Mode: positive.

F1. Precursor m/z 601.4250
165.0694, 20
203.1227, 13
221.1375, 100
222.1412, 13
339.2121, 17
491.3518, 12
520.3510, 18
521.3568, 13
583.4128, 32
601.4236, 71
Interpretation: Neutral losses: H2O to 583.4128. No confident formula. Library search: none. Elutes at 458 s.

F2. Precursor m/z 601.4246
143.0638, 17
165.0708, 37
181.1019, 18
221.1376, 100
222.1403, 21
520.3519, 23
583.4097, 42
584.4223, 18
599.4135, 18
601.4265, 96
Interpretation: Neutral losses: H2O to 583.4097. No confident formula. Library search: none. Elutes at 458 s.

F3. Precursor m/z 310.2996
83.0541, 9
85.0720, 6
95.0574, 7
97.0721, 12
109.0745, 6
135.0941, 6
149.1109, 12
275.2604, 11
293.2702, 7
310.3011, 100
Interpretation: Neutral losses: H2O + NH3 to 275.2604. No confident formula. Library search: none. Elutes at 461 s.

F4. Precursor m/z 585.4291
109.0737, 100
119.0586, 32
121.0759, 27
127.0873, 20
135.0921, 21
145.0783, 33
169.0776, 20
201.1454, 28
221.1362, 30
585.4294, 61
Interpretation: Small ions: 135.0921 C8H11N2+, 127.0873 C6H11N2O+, 121.0759 C7H9N2+. No confident formula. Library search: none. Elutes at 461 s.

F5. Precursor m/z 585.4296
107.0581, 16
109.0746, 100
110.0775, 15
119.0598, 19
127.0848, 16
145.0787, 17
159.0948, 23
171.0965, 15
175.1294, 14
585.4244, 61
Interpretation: Small ions: 119.0598 C7H7N2+. No confident formula. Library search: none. Elutes at 462 s.

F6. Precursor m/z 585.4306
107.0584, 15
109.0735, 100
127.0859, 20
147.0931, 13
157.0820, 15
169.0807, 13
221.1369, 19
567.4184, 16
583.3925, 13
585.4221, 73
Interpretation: Neutral losses: H2O to 567.4184. No confident formula. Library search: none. Elutes at 462 s.

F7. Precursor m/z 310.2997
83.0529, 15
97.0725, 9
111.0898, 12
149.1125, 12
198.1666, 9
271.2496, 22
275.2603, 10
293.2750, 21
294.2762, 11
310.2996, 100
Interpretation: Neutral losses: H2O + NH3 to 275.2603. No confident formula. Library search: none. Elutes at 462 s.

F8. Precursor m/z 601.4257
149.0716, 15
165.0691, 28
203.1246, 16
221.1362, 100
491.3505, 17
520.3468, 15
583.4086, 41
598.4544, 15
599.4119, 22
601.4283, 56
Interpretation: No confident formula. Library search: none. Elutes at 464 s.

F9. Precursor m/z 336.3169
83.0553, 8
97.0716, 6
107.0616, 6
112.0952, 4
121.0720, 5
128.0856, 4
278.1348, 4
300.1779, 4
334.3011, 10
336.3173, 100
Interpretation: No confident formula. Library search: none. Elutes at 466 s.

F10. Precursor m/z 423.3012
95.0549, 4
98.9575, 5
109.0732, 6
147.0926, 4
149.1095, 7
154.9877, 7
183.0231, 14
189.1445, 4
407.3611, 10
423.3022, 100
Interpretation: No confident formula. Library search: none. Elutes at 467 s.

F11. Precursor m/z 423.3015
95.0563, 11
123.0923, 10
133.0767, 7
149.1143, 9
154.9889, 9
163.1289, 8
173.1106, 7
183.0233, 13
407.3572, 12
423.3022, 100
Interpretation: Small ions: 123.0923 C7H11N2+. No confident formula. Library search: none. Elutes at 468 s.

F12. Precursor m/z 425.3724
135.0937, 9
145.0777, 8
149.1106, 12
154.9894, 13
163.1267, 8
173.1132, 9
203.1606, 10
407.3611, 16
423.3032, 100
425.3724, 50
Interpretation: Neutral losses: H2O to 407.3611. No confident formula. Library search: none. Elutes at 469 s.

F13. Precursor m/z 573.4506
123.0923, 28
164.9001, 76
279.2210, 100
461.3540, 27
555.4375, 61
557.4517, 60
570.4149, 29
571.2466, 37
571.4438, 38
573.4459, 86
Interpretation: Neutral losses: H2O to 555.4375. Small ions: 123.0923 C7H11N2+. No confident formula. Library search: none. Elutes at 472 s.

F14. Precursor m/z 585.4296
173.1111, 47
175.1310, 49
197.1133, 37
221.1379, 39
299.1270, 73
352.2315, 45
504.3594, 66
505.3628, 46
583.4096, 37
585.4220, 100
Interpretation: No confident formula. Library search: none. Elutes at 477 s.

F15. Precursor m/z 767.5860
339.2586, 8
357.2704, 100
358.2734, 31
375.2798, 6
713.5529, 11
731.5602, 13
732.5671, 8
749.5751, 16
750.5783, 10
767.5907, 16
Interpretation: Neutral losses: 2 H2O to 731.5602, 3 H2O to 713.5529. No confident formula. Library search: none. Elutes at 477 s.

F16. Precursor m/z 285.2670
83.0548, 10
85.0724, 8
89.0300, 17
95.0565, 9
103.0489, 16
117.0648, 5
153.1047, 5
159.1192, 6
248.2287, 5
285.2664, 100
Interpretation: No confident formula. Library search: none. Elutes at 481 s.

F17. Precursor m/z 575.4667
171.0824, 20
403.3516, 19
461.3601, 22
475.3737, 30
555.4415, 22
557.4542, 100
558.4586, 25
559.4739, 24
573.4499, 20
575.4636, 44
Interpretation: Best ion formula, uncertain: C36H63O5+. This scan alone may not settle the call. Elutes at 486 s.

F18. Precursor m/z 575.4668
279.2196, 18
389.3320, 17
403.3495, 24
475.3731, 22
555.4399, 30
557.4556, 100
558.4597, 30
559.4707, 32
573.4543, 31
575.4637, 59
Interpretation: Best ion formula, uncertain: C36H63O5+. This scan alone may not settle the call. Elutes at 486 s.

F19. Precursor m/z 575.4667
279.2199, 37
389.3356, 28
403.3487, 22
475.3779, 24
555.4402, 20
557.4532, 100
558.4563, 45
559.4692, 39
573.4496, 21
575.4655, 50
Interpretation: Best ion formula, uncertain: C36H63O5+. This scan alone may not settle the call. Elutes at 487 s.

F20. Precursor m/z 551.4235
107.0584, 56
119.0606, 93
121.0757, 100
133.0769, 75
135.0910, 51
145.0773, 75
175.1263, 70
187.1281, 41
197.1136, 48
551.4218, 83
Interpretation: Small ions: 135.0910 C8H11N2+, 121.0757 C7H9N2+, 119.0606 C7H7N2+. No confident formula. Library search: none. Elutes at 490 s.

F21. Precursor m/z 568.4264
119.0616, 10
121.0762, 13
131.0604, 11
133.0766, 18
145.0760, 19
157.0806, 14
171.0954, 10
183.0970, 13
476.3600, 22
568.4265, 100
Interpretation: Small ions: 145.0760 C9H9N2+, 131.0604 C8H7N2+, 121.0762 C7H9N2+. No confident formula. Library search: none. Elutes at 490 s.

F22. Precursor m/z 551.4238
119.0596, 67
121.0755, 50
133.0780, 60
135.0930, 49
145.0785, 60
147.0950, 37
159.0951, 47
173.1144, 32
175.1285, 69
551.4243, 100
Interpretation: Small ions: 121.0755 C7H9N2+, 119.0596 C7H7N2+. No confident formula. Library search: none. Elutes at 491 s.

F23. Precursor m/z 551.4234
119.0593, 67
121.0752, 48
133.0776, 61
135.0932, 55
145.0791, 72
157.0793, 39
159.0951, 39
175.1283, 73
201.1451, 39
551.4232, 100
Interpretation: Small ions: 121.0752 C7H9N2+. No confident formula. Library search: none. Elutes at 491 s.

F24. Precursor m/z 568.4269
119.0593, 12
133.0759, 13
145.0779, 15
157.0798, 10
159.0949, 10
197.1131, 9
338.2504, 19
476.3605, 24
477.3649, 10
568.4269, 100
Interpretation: Small ions: 133.0759 C8H9N2+. No confident formula. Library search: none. Elutes at 491 s.

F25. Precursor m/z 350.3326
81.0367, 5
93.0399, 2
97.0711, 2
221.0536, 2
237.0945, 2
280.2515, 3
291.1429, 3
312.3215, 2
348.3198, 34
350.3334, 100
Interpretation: No confident formula. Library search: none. Elutes at 492 s.

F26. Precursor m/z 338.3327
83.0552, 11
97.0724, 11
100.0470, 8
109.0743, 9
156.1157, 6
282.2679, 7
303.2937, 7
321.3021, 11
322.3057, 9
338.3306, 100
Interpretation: Neutral losses: H2O + NH3 to 303.2937, C4H8 to 282.2679. No confident formula. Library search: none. Elutes at 492 s.

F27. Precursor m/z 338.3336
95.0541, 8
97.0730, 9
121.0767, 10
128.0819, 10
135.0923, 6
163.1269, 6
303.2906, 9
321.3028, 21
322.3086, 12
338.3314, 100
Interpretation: No confident formula. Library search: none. Elutes at 493 s.

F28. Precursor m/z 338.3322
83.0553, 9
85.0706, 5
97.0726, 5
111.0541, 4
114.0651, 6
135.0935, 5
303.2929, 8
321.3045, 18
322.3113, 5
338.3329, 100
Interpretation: Neutral losses: NH3 to 321.3045, H2O + NH3 to 303.2929. No confident formula. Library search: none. Elutes at 493 s.

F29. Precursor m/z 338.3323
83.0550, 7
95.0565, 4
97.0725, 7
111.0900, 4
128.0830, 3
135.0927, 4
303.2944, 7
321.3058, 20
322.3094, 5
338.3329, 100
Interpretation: Neutral losses: H2O + NH3 to 303.2944. No confident formula. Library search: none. Elutes at 495 s.

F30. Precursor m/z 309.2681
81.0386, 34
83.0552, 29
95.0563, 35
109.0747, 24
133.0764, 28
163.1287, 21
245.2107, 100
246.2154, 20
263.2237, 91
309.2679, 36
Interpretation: Neutral losses: C2H6O to 263.2237. No confident formula. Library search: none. Elutes at 495 s.

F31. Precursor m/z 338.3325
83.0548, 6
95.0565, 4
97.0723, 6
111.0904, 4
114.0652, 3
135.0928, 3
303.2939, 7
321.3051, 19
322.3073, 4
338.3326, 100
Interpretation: Neutral losses: NH3 to 321.3051, H2O + NH3 to 303.2939. No confident formula. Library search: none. Elutes at 495 s.

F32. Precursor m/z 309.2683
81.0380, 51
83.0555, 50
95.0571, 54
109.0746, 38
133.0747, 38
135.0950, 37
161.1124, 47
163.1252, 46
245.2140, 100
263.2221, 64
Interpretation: No confident formula. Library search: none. Elutes at 496 s.

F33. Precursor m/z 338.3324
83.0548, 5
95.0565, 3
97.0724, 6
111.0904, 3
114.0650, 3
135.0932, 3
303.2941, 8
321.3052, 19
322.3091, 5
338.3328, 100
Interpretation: Neutral losses: NH3 to 321.3052, H2O + NH3 to 303.2941. No confident formula. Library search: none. Elutes at 496 s.

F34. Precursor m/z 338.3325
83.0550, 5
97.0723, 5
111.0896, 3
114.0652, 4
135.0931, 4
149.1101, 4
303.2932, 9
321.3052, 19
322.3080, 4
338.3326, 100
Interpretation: Neutral losses: NH3 to 321.3052, H2O + NH3 to 303.2932. No confident formula. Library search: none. Elutes at 497 s.

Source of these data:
Species: Homo sapiens
Mass spectrometer: maXis
Sample metadata: material: feces on swab; treatment: storage in 95% ethanol
Dataset: 20200205 FecalKit LCMS Evaluation
MassIVE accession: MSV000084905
